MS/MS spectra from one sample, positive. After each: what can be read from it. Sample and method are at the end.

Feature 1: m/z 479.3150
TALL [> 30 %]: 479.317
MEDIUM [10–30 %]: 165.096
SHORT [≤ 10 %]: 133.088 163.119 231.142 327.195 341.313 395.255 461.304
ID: C29H44NaO4+; most likely C29H44O4 as [M+Na]+. No structure assigned. It comes off at 7.6 min.

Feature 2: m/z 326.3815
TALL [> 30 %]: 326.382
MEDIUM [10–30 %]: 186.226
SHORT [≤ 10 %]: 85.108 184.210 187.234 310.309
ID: Tentative composition C22H48N+. It comes off at 7.6 min.

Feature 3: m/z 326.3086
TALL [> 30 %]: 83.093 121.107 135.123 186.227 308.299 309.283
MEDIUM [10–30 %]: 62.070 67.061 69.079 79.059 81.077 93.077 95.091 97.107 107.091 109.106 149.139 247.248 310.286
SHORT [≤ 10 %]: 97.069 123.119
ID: C20H40NO2+; most likely C20H39NO2 as [M+H]+. No structure assigned. It comes off at 7.7 min.

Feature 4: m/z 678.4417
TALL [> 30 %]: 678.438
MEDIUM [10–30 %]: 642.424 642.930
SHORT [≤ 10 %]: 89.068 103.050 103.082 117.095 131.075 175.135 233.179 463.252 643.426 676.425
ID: Neutral losses: 2 H2O to 642.424. Fragments with one fitting formula: 103.050 C3H7N2O2+. No confident formula. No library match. It comes off at 7.8 min.

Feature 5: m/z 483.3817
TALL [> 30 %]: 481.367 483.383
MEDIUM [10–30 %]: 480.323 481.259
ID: Tentative composition C30H52NaO3+. This scan alone may not settle the call. It comes off at 8.1 min.

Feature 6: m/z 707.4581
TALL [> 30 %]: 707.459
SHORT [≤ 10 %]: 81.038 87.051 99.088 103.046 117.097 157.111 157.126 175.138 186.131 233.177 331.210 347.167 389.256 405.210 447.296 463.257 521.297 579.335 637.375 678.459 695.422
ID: Tentative composition C34H68NaO13+. This scan alone may not settle the call. It comes off at 8.1 min.

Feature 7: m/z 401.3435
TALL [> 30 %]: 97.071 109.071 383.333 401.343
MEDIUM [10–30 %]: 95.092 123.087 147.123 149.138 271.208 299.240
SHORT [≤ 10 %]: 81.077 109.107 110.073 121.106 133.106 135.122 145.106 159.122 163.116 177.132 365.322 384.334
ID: C27H45O2+; most likely C27H44O2 as [M+H]+. No structure assigned. Much of the strong signal is not assigned to this ion. It comes off at 8.2 min.

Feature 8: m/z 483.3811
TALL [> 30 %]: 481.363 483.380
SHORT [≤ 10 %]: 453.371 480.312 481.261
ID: Tentative composition C30H52NaO3+. This scan alone may not settle the call. It comes off at 8.2 min.

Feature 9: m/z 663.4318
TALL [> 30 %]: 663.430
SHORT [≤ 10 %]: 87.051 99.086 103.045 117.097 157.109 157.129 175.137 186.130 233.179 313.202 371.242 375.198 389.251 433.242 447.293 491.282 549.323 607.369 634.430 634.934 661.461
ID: Neutral losses: C4H8 to 607.369. No confident formula. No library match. It comes off at 8.2 min.

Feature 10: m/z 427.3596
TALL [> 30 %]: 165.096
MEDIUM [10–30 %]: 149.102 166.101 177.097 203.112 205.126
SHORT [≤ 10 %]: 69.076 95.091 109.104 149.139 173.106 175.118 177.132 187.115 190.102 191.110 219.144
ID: Composition C29H47O2+; not identified further. This scan alone may not settle the call. Much of the strong signal is not assigned to this ion. It comes off at 8.3 min.

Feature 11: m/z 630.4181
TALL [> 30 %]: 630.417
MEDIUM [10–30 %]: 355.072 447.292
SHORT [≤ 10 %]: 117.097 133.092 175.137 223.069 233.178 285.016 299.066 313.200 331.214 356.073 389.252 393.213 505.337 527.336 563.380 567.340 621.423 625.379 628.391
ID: Likely siloxane background ion. This scan alone may not settle the call. Estimated probability 0.93. It comes off at 9.0 min.

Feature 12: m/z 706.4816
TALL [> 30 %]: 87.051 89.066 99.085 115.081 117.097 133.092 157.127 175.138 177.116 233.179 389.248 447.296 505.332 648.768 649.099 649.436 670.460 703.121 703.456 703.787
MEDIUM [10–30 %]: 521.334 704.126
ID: Neutral losses: 2 H2O to 670.460. No confident formula. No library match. It comes off at 9.0 min.

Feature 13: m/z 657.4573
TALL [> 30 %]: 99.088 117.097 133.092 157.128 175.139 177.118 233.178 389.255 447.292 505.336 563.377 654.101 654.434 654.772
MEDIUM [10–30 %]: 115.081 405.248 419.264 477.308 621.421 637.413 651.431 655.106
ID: Tentative composition C34H66NaO10+. This spectrum alone may not be enough to confirm it. Much of the strong signal is not assigned to this ion. It comes off at 9.5 min.

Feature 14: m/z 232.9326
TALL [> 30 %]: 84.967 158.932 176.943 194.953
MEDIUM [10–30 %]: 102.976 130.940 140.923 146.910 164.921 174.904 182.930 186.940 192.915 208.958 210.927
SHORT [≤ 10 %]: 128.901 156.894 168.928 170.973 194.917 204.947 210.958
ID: Likely inorganic or metal-containing ion. Estimated probability 0.80. It comes off at 12.5 min.

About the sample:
Organism or sample type: Mus musculus
MS platform: impact
Latitude and longitude as deposited: 32.84 N, 117.26 W
Method: LC-MS C18 positive ESI, maXis Impact
Time: day 10 post-infection
Material: feces
Treatment: Trypanosoma cruzi infection (CL+Luc)
Extract: 50% methanol
Infection phase: post
Health: Chagas disease (infected)
Keywords: Chagas, fecal, Trypanosoma cruzi
Accession: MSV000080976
